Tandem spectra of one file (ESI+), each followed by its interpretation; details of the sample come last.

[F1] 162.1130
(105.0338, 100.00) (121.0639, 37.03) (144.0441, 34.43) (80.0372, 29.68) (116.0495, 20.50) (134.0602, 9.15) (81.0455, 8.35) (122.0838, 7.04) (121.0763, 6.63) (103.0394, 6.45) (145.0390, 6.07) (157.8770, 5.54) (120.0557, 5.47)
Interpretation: Small ions: 103.0394 C4H7O3+. Eluted at 720 s.

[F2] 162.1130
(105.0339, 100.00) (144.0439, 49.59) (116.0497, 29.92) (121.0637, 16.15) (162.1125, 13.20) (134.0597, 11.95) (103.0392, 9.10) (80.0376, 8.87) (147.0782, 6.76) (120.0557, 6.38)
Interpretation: Small ions: 103.0392 C4H7O3+. Eluted at 721 s.

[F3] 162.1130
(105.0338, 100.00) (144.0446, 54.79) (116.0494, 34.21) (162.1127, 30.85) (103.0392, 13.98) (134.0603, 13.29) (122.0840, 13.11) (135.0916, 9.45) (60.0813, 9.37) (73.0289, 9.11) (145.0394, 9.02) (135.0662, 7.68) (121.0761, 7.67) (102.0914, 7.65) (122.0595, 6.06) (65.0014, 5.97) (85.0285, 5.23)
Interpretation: Small ions: 103.0392 C4H7O3+, 73.0289 C3H5O2+, 60.0813 C3H10N+. Eluted at 722 s.

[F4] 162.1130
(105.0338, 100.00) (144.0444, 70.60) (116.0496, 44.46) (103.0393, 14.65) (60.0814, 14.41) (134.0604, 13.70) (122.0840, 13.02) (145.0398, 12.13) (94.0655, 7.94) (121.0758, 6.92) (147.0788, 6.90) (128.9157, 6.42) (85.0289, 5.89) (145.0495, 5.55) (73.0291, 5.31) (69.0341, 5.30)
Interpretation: Small ions: 121.0758 C7H9N2+, 103.0393 C4H7O3+, 73.0291 C3H5O2+, 60.0814 C3H10N+. Eluted at 723 s.

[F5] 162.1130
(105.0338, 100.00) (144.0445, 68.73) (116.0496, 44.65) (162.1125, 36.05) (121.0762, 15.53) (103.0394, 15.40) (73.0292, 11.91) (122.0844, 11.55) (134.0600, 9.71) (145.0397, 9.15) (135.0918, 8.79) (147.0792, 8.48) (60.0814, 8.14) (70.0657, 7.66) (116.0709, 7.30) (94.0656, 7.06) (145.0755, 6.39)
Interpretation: Small ions: 116.0709 C5H10NO2+, 103.0394 C4H7O3+, 73.0292 C3H5O2+, 70.0657 C4H8N+, 60.0814 C3H10N+. Eluted at 723 s.

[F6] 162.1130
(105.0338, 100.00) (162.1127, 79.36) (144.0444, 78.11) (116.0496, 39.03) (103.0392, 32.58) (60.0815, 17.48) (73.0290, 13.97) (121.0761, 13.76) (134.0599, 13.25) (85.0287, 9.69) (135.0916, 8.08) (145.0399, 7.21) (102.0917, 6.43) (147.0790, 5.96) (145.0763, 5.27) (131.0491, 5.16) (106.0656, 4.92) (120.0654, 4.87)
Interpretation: Small ions: 103.0392 C4H7O3+, 73.0290 C3H5O2+, 60.0815 C3H10N+. Eluted at 725 s.

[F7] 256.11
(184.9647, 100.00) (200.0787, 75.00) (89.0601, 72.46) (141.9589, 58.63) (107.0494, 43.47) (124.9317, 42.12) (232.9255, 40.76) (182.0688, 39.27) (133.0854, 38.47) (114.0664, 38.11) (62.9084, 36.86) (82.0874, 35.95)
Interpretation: Reads as inorganic or metal-containing ion. This scan alone may not settle the call. Confidence 0.74. Eluted at 740 s.

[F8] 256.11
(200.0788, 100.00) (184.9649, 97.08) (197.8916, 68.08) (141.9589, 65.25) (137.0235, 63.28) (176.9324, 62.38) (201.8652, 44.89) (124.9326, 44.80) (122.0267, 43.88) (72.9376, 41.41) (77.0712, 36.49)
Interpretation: Reads as inorganic or metal-containing ion. This scan alone may not settle the call. Confidence 0.73. Eluted at 740 s.

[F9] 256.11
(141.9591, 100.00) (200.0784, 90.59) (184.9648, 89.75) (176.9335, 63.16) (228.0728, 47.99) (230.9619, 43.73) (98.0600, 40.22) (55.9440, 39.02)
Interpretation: Reads as inorganic or metal-containing ion. This scan alone may not settle the call. Confidence 0.73. Eluted at 741 s.

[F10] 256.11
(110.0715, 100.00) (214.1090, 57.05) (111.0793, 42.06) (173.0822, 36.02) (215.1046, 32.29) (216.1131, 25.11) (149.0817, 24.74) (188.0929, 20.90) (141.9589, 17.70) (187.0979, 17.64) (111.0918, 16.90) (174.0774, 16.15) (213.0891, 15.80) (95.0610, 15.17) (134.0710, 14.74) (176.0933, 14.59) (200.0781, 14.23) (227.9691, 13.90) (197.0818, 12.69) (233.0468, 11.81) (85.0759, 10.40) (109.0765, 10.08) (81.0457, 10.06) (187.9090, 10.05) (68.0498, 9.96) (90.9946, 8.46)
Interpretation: Small ions: 111.0918 C6H11N2+, 109.0765 C6H9N2+, 95.0610 C5H7N2+, 85.0759 C4H9N2+, 81.0457 C4H5N2+, 68.0498 C4H6N+. Eluted at 743 s.

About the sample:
Source given for the study: chemicals
Mass spectrometer: Q Exactive Plus
Preparation in this study: Compound spotted (50 uL, 10 uM), swabbed, extracted immediately in 50% ethanol; LC-MS on Q Exactive Plus, positive mode.
Method: positive mode, Q Exactive Plus
Extract: 50% ethanol
Setting: no rinse
Treatment: carnitine spot, 10 uM
Material: skin swab extract
Data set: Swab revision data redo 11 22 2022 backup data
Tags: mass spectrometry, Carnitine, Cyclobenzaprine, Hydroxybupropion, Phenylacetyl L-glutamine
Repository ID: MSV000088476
